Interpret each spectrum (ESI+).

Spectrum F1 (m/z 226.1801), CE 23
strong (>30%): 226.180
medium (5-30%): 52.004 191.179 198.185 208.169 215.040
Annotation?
Composition C13H24NO2+; not identified further. This scan alone may not settle the call. It comes off at 1.9 min.

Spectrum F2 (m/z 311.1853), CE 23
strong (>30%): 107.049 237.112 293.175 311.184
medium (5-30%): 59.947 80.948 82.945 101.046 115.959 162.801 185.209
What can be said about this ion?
Ion formula probably C17H27O5+. Another ion of the same compound would help confirm this. Confidence 0.79. It comes off at 1.9 min.
Peaks: 311.184 = C17H27O5+ (precursor); 293.175 = C17H25O4+; 237.112 = C13H17O4+; 107.049 = C7H7O+

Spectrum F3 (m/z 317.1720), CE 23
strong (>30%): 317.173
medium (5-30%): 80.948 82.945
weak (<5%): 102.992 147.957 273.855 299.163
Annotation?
Ion formula probably C17H26NaO4+. Another ion of the same compound would help confirm this. It comes off at 1.9 min.

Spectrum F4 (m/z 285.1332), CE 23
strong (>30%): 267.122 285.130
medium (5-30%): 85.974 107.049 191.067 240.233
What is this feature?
Ion C14H21O6+, likely [M+H]+ of C14H20O6; structure open. This scan alone may not settle the call. Confidence 0.92. It comes off at 2.0 min.
Ranked candidates for C14H20O6 [M+H]+: 0.19 O=C(CCc1ccc(O)cc1)OCC(CO)(CO)CO (in silico); 0.81 none of these
Peaks: 285.130 = C14H21O6+ (precursor); 267.122 = C14H19O5+; 107.049 = C7H7O+

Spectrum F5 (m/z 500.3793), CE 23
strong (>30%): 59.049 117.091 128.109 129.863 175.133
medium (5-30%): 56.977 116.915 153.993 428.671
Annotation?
Ion formula probably C24H54NO9+. Another ion of the same compound would help confirm this. Confidence 0.68. It comes off at 2.0 min.
Peaks: 175.133 = C9H19O3+; 117.091 = C6H13O2+; 59.049 = C3H7O+

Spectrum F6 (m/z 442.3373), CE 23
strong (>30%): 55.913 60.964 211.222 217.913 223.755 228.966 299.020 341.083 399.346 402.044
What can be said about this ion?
Ion formula probably C21H48NO8+. This scan alone may not settle the call. Some main peaks are unassigned, so the spectrum may be mixed. It comes off at 2.0 min.

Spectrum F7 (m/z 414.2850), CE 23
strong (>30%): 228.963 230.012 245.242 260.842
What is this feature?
Ion formula probably C22H40NO6+. This scan alone may not settle the call. Some main peaks are unassigned, so the spectrum may be mixed. It comes off at 2.0 min.

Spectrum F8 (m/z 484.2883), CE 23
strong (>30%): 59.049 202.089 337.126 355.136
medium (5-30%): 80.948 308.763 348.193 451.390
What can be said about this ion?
Formula: undetermined. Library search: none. The spectrum may be mixed. It comes off at 2.0 min.

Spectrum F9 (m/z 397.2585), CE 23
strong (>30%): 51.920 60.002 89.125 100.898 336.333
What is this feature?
Ion formula probably C22H37O6+. This scan alone may not settle the call. Some main peaks are unassigned, so the spectrum may be mixed. It comes off at 2.0 min.

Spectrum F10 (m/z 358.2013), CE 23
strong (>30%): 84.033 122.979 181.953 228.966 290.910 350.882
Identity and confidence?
Ion formula probably C21H28NO4+. This scan alone may not settle the call. It comes off at 2.0 min.

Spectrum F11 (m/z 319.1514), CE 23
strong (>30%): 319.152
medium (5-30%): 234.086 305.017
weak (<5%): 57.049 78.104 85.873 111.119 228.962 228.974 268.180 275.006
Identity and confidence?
Ion formula probably C16H24NaO5+. Another ion of the same compound would help confirm this. It comes off at 2.0 min.

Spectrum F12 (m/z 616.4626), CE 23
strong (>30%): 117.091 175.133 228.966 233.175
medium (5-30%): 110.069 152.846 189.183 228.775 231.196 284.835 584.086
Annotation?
[M+NH4]+ of C30H62O11; a weak lead is PPG (10), CC(O)COC(C)COC(C)COC(C)COC(C)COC(C)COC(C)COC(C)COC(C)COC(C)CO or something close to it. Confidence 0.57. It comes off at 2.0 min.
Ranked candidates for C30H62O11 [M+NH4]+: 0.20 PPG (10), CC(O)COC(C)COC(C)COC(C)COC(C)COC(C)COC(C)COC(C)COC(C)COC(C)CO; 0.80 none of these
Peaks: 233.175 = C12H25O4+; 231.196 = C13H27O3+; 175.133 = C9H19O3+; 117.091 = C6H13O2+

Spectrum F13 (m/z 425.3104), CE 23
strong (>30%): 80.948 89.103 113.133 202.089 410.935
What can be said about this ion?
Ion formula probably C21H45O8+. This scan alone may not settle the call. It comes off at 2.0 min.

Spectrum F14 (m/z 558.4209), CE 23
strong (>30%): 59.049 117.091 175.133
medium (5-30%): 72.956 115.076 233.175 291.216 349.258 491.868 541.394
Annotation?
Likely PPG (9), CC(O)COC(C)COC(C)COC(C)COC(C)COC(C)COC(C)COC(C)COC(C)CO (C27H56O10, [M+NH4]+). Likely class: Organooxygen compounds. Confidence 0.87. It comes off at 2.1 min.
Ranked candidates for C27H56O10 [M+NH4]+: 0.87 PPG (9), CC(O)COC(C)COC(C)COC(C)COC(C)COC(C)COC(C)COC(C)COC(C)CO; 0.13 none of these
Peaks: 541.394 = C27H57O10+; 291.216 = C15H31O5+; 233.175 = C12H25O4+; 175.133 = C9H19O3+; 117.091 = C6H13O2+; 115.076 = C6H11O2+; 59.049 = C3H7O+

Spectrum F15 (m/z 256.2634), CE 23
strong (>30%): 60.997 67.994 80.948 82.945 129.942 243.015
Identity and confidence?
Ion formula probably C16H34NO+. Some main peaks are unassigned, so the spectrum may be mixed. It comes off at 2.1 min.

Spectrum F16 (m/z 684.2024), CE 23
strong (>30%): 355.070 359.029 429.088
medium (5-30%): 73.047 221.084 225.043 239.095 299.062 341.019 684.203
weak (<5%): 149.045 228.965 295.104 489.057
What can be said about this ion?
Reads as siloxane background ion. Confidence 0.95. It comes off at 2.1 min.

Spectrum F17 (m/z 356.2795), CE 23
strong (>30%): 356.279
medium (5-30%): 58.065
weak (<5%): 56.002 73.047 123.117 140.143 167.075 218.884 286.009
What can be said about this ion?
Ion C20H38NO4+, likely [M+H]+ of C20H37NO4; structure open. Confidence 0.90. It comes off at 2.1 min.
Peaks: 356.279 = C20H38NO4+ (precursor); 140.143 = C9H18N+; 123.117 = C9H15+; 58.065 = C3H8N+

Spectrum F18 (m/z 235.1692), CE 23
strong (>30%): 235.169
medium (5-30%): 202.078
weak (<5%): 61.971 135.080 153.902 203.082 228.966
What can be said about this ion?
Composition C15H23O2+; not identified further. This scan alone may not settle the call. It comes off at 2.1 min.

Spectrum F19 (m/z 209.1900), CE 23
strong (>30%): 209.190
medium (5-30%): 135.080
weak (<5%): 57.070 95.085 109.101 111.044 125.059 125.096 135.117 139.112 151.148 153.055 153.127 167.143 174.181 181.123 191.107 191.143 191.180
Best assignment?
Composition C14H25O+; not identified further. It comes off at 2.1 min.

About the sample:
Sample origin: Homo sapiens
MS platform: Thermo Orbitrap Exploris 240
Preparation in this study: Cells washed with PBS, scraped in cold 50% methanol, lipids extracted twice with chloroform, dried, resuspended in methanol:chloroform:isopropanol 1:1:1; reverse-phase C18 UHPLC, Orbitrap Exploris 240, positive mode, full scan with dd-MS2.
Time: 24 hours post infection
Strain: HFF-hTERT fibroblasts
Treatment: mock infection
Material: cultured fibroblast cells
This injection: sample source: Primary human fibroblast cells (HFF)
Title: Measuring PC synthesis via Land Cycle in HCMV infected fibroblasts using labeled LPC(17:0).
